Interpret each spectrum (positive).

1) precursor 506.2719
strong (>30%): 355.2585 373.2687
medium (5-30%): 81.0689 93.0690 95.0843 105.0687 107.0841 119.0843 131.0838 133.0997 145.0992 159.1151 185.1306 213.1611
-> Small ions: 93.0690 C7H9+. No confident formula. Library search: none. Retention time: 364 s.

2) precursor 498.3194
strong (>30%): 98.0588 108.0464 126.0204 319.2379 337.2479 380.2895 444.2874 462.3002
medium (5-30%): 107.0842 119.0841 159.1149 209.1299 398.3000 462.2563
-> Neutral losses: 3 H2O to 444.2874. No confident formula. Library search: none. Retention time: 329 s.

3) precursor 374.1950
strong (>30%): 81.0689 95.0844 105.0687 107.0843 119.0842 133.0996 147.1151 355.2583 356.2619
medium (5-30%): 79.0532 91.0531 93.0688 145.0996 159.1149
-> No confident formula. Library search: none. Retention time: 362 s.

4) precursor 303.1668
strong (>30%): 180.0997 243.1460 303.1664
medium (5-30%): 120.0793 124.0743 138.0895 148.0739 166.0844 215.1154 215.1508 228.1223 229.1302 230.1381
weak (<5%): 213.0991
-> Neutral losses: C2H4O2 to 243.1460. Candidate ion formulas, none certain: C12H23N4O5+ (92% of fragment height). The first would be C12H22N4O5 as [M+H]+. Assuming C12H23N4O5+: assigned ions: 230.1381 C11H20NO4+, 229.1302 C9H17N4O3+, 228.1223 C11H18NO4+, 215.1508 C9H19N4O2+. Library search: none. Retention time: 334 s.

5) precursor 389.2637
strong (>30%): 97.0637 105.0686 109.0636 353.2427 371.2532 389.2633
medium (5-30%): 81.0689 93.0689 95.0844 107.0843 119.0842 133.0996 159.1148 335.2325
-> Neutral losses: H2O to 371.2532, 2 H2O to 353.2427, 3 H2O to 335.2325. No confident formula. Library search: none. Retention time: 374 s.

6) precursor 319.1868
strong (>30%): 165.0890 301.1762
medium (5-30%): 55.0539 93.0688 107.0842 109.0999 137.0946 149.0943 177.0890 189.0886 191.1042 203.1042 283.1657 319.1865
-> Neutral losses: H2O to 301.1762, 2 H2O to 283.1657. Small ions: 55.0539 C4H7+. No confident formula. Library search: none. Retention time: 362 s.

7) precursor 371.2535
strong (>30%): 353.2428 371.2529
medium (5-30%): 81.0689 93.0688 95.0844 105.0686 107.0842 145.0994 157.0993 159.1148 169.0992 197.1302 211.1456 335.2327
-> Neutral losses: H2O to 353.2428, 2 H2O to 335.2327. No confident formula. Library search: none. Retention time: 356 s.

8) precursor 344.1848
strong (>30%): 155.1411 222.1824 223.1664 239.1433 [C17H19O+] 344.1841 [C20H26NO4+ precursor]
medium (5-30%): 57.0694 [C4H9+] 67.0535 [C5H7+] 69.0690 [C5H9+] 71.0847 [C5H11+] 81.0689 [C6H9+] 88.0382 95.0844 240.1927 280.1693 [C19H22NO+]
-> Ion formula probably C20H26NO4+. This scan alone may not settle the call. Retention time: 349 s.

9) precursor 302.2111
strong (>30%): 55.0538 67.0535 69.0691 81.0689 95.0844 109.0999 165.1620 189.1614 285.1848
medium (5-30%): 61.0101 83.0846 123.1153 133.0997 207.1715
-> Neutral losses: NH3 to 285.1848. Small ions: 69.0691 C5H9+, 67.0535 C5H7+, 55.0538 C4H7+. No confident formula. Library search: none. Retention time: 357 s.

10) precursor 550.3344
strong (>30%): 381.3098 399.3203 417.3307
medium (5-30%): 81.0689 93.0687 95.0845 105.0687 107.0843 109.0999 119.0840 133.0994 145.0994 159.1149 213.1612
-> Ion formula probably C27H50NO8S+. What was isolated is the M+2 isotope of that ion. Retention time: 345 s.

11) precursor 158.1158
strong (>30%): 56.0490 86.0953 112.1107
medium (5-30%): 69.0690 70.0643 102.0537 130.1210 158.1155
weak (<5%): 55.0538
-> Neutral losses: CH2O2 to 112.1107, C4H8 to 102.0537. Small ions: 70.0643 C4H8N+, 69.0690 C5H9+, 56.0490 C3H6N+. No confident formula. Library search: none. Retention time: 353 s.

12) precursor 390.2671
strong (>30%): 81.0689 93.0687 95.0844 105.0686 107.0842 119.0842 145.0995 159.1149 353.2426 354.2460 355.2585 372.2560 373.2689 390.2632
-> Ion formula probably C20H40NO4S+. Retention time: 345 s.

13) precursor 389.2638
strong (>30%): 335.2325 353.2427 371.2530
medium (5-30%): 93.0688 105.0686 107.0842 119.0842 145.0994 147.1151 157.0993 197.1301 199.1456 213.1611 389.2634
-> Neutral losses: H2O to 371.2530, 2 H2O to 353.2427, 3 H2O to 335.2325. No confident formula. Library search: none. Retention time: 344 s.

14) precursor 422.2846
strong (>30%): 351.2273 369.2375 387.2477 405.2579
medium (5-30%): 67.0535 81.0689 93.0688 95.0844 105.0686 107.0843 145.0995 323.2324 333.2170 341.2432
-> Neutral losses: NH3 to 405.2579, H2O + NH3 to 387.2477. Small ions: 67.0535 C5H7+. Candidate ion formulas, none certain: C21H45NO3PS+ (50% of fragment height). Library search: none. Retention time: 333 s.

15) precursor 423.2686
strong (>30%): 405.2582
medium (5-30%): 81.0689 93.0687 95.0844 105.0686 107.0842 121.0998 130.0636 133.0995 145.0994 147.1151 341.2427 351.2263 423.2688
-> Neutral losses: H2O to 405.2582. Candidate ion formulas, none certain: C19H39N2O8+ (33% of fragment height). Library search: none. Retention time: 349 s.

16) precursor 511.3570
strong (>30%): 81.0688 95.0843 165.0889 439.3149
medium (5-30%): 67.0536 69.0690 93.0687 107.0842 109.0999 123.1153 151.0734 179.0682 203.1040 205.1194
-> Small ions: 69.0690 C5H9+, 67.0536 C5H7+. No confident formula. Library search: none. Retention time: 355 s.

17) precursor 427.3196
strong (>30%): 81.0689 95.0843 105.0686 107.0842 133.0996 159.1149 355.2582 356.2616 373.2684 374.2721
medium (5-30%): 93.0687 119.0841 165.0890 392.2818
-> Neutral losses: H2O + NH3 to 392.2818. No confident formula. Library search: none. Retention time: 343 s.

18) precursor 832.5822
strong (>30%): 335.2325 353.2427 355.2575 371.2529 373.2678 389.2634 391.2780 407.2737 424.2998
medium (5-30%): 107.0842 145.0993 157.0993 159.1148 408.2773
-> Ion formula C46H84NNaO8P+; adduct and structure open. Another ion of the same compound would help confirm this. Retention time: 344 s.

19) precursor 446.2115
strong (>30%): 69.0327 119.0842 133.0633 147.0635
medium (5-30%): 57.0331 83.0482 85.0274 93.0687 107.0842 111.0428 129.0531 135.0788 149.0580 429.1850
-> Small ions: 57.0331 C3H5O+. No confident formula. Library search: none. Retention time: 366 s.

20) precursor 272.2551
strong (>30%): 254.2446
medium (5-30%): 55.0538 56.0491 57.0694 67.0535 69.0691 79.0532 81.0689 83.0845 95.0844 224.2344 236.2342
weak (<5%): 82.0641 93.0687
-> Neutral losses: H2O to 254.2446. Small ions: 69.0691 C5H9+, 67.0535 C5H7+, 57.0694 C4H9+, 56.0491 C3H6N+, 55.0538 C4H7+. No confident formula. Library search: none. Retention time: 370 s.

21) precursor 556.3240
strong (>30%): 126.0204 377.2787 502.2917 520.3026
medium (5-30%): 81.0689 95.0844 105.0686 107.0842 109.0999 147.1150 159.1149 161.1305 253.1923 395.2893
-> Neutral losses: 2 H2O to 520.3026, 3 H2O to 502.2917. No confident formula. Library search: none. Retention time: 332 s.

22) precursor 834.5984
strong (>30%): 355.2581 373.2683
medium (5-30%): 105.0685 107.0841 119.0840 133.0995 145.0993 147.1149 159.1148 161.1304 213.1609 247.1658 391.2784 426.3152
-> Ion formula probably C48H82NO10+. What was isolated is the M+2 isotope of that ion. Retention time: 360 s.

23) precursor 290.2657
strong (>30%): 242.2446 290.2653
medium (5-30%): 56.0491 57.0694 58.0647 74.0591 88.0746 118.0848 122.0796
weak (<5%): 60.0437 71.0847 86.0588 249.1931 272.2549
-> Small ions: 71.0847 C5H11+, 60.0437 C2H6NO+, 58.0647 C3H8N+, 57.0694 C4H9+, 56.0491 C3H6N+. No confident formula. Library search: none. Retention time: 359 s.

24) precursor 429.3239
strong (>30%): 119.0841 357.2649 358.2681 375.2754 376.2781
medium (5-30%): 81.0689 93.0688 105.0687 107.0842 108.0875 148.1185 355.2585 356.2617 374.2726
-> No confident formula. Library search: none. Retention time: 363 s.

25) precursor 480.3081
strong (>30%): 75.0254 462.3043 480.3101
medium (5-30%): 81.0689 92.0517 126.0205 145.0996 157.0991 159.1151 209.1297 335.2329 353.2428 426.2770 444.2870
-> Neutral losses: 2 H2O to 444.2870, 3 H2O to 426.2770. No confident formula. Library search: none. Retention time: 357 s.

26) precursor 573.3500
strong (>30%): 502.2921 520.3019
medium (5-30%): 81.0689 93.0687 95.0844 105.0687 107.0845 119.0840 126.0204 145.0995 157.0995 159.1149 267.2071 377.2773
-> No confident formula. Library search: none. Retention time: 358 s.

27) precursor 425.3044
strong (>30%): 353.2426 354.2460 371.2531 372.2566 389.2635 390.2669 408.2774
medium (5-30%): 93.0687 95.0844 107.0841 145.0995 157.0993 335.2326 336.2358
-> Neutral losses: NH3 to 408.2774, H2O + NH3 to 390.2669. No confident formula. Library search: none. Retention time: 344 s.

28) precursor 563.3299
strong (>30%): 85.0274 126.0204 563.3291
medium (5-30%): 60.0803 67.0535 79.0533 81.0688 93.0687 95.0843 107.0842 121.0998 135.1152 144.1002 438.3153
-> Small ions: 67.0535 C5H7+, 60.0803 C3H10N+. No confident formula. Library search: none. Retention time: 339 s.

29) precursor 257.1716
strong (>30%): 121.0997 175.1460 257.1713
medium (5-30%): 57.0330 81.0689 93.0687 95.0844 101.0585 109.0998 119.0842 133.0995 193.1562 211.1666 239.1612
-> Neutral losses: H2O to 239.1612, CH2O2 to 211.1666, CH2O2 + H2O to 193.1562. Small ions: 57.0330 C3H5O+. No confident formula. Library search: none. Retention time: 333 s.

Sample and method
Sample origin: Mus musculus
Mass spectrometer: Q Exactive
Dataset: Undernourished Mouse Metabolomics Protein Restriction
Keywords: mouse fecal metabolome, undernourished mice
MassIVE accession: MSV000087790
